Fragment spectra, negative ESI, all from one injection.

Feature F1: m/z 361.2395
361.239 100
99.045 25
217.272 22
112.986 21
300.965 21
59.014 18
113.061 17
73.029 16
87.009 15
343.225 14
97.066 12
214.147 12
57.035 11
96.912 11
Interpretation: The ion is C22H33O4-. The spectrum may be mixed. Observed at 3.3 min. Collision energy 28.

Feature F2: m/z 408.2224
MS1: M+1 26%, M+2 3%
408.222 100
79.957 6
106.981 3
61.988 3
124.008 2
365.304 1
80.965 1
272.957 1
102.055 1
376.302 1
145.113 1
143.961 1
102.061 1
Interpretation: Ranked ion formulas (unconfirmed): C22H34NO4S- (score 0.59, explains 55%). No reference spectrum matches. Observed at 3.2 min. Collision energy 28.

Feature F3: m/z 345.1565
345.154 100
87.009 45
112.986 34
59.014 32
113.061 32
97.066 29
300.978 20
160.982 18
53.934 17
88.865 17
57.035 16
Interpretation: Ion formula probably C16H25O8-. The call may need more than this one scan. Confidence 0.61. The spectrum may be mixed. Observed at 3.4 min. Collision energy 28.

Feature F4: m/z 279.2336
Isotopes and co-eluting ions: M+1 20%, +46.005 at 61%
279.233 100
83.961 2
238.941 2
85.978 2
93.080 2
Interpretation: Ion formula probably C18H31O2-. Observed at 3.4 min. Collision energy 28.

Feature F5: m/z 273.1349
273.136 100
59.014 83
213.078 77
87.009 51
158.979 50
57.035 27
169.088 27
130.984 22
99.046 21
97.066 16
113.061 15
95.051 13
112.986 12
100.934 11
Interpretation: Ion formula probably C13H21O6-. Confidence 0.51. The spectrum may be mixed. Observed at 3.3 min. Collision energy 28.

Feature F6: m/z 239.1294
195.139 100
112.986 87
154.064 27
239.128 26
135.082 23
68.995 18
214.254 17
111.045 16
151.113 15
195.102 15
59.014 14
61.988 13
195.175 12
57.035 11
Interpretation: Neutral losses: CO2 to 195.139. Ion formula probably C13H19O4-. Confidence 0.75. The spectrum may be mixed. Observed at 3.4 min. Collision energy 28.

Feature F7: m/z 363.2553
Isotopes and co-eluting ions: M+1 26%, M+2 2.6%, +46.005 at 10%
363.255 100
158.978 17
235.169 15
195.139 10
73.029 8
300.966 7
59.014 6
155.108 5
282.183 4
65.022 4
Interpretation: Ion formula probably C22H35O4-. Observed at 3.2 min. Collision energy 28.

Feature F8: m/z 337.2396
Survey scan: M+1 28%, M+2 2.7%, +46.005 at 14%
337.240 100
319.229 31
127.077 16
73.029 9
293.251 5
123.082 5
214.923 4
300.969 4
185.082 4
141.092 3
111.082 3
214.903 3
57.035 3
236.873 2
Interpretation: Neutral losses: H2O to 319.229, CO2 to 293.251. A weak lead: FA 20:3;O2, C20H34O4, [M-H]-. Confidence 0.60. Observed at 3.4 min. Collision energy 28.

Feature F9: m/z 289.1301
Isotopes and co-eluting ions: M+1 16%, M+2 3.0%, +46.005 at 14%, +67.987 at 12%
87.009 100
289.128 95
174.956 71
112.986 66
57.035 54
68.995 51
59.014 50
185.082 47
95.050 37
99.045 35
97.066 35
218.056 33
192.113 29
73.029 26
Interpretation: Ion formula probably C13H21O7-. A better scan would help confirm this. Confidence 0.71. Observed at 3.4 min. Collision energy 28.

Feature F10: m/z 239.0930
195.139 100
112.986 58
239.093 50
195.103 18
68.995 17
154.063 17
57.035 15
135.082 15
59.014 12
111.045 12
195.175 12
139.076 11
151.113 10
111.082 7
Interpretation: Ion C12H15O5-, likely [M-H]- of C12H16O5; structure open. The spectrum may be mixed. Observed at 3.5 min. Collision energy 28.

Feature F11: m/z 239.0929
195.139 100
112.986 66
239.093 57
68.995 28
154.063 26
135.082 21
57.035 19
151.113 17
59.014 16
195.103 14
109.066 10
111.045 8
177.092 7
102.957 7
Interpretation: Ion C12H15O5-, likely [M-H]- of C12H16O5; structure open. The spectrum may be mixed. Observed at 3.3 min. Collision energy 28.

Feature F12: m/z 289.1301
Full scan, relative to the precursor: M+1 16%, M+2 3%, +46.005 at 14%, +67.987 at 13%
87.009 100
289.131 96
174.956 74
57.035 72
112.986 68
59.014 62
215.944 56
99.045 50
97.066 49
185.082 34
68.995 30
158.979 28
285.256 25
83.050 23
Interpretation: Ion formula probably C13H21O7-. Another ion of the same compound would help confirm this. Confidence 0.55. Observed at 3.3 min. Collision energy 28.

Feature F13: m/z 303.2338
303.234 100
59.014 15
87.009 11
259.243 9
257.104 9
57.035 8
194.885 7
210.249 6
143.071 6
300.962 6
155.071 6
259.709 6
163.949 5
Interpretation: Neutral losses: CO2 to 259.243. The ion is C20H31O2-. A better scan would help confirm this. The spectrum may be mixed. Observed at 3.3 min. Collision energy 28.

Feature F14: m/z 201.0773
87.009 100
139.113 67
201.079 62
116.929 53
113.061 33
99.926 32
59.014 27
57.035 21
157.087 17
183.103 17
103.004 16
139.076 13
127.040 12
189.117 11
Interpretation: Ion formula probably C9H13O5-. The call may need more than this one scan. Confidence 0.71. The spectrum may be mixed. Observed at 3.3 min. Collision energy 28.

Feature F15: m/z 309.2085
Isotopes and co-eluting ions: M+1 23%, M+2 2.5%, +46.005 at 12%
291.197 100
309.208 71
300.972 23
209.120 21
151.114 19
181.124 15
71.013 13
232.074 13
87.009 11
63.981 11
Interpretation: Neutral losses: H2O to 291.197. Ion formula probably C18H29O4-. Confidence 0.74. Observed at 3.2 min. Collision energy 28.

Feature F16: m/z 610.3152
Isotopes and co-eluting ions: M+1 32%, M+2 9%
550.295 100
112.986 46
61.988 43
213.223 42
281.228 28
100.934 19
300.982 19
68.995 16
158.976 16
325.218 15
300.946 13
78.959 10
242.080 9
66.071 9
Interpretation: Neutral losses: C2H4O2 to 550.295. Ion formula probably C31H49NO9P-. Confidence 0.82. Observed at 3.3 min. Collision energy 28.

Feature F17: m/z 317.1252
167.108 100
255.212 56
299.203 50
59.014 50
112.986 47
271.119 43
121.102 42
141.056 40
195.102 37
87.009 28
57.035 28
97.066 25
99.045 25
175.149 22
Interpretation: Neutral losses: CH2O2 to 271.119. Ion formula probably C14H21O8-. The call may need more than this one scan. Confidence 0.74. The spectrum may be mixed. Observed at 3.4 min. Collision energy 28.

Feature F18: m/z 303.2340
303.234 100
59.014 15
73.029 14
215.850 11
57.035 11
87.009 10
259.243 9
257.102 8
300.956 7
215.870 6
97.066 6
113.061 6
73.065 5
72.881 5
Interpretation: Ion formula probably C20H31O2-. Confidence 0.76. The spectrum may be mixed. Observed at 3.4 min. Collision energy 28.

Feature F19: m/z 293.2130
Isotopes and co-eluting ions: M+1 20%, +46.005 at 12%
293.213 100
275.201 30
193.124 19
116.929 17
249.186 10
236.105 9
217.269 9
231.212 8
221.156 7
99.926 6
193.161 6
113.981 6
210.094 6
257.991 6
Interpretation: The ion is C18H29O3-. A better scan would help confirm this. Observed at 3.3 min. Collision energy 28.

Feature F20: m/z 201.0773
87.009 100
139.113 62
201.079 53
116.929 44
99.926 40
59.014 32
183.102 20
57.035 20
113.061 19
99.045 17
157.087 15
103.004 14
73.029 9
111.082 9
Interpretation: Ion formula probably C9H13O5-. The call may need more than this one scan. Confidence 0.71. The spectrum may be mixed. Observed at 3.4 min. Collision energy 28.

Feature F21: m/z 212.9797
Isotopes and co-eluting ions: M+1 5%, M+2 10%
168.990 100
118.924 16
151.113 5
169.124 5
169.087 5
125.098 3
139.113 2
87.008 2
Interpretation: Neutral losses: CO2 to 168.990. [M-H]- of C4HF7O2; probably PFBA, O=C(O)C(F)(F)C(F)(F)C(F)(F)F or a near isomer. Likely class: Alkyl halides. Confidence 0.84. Observed at 3.4 min. Collision energy 28.
Ranked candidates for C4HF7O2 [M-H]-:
PFBA, O=C(O)C(F)(F)C(F)(F)C(F)(F)F: 48%
other: 52%

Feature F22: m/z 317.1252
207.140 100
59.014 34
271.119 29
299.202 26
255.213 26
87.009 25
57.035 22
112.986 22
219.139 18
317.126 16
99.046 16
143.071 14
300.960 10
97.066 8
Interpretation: Ion formula probably C14H21O8-. The call may need more than this one scan. Confidence 0.57. The spectrum may be mixed. Observed at 3.3 min. Collision energy 28.

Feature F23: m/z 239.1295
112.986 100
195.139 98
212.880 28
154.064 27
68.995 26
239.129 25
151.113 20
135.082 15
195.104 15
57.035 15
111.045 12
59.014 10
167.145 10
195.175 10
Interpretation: Neutral losses: CO2 to 195.139. Ion formula probably C13H19O4-. Confidence 0.75. The spectrum may be mixed. Observed at 3.2 min. Collision energy 28.

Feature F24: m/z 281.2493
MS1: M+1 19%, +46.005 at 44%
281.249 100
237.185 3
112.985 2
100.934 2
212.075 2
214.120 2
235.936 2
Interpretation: A weak lead: FA 18:1, C18H34O2, [M-H]-. Observed at 3.4 min. Collision energy 28.

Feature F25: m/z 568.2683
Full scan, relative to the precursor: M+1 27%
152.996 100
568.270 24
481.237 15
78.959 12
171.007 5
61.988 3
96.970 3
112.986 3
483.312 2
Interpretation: A weak lead: LPS 22:6, C28H44NO9P, [M-H]-. Confidence 0.55. Observed at 3.2 min. Collision energy 28.

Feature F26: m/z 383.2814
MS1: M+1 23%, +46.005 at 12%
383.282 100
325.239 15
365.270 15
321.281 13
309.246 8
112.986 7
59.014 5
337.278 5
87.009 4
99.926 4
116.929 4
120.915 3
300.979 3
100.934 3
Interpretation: The ion is C22H39O5-. A better scan would help confirm this. Confidence 0.95. Observed at 3.4 min. Collision energy 28.

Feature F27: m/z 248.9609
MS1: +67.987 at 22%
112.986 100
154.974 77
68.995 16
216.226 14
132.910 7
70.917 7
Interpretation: Reads as inorganic or metal-containing ion. Confidence 0.80. Observed at 3.4 min. Collision energy 28.

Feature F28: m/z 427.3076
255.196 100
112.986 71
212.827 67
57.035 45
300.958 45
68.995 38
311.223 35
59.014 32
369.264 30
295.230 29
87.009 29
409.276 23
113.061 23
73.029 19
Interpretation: Small ions: 113.061 C6H9O2-, 87.009 C3H3O3-, 59.014 C2H3O2-, 57.035 C3H5O-. Formula: undetermined. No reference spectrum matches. The spectrum may be mixed. Observed at 3.2 min. Collision energy 28.

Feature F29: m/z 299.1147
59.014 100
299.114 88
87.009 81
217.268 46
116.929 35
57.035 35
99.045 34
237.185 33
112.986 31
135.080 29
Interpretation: Ion formula probably C14H19O7-. Another ion of the same compound would help confirm this. Confidence 0.61. The spectrum may be mixed. Observed at 3.5 min. Collision energy 28.

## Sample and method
Organism: Mus musculus
Instrument: Thermo Q Exactive HF hybrid Orbitrap
Preparation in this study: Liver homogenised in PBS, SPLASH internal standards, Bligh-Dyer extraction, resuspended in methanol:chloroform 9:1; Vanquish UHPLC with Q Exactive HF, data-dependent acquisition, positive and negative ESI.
Sample metadata: medium: standard chow diet; material: liver
Title: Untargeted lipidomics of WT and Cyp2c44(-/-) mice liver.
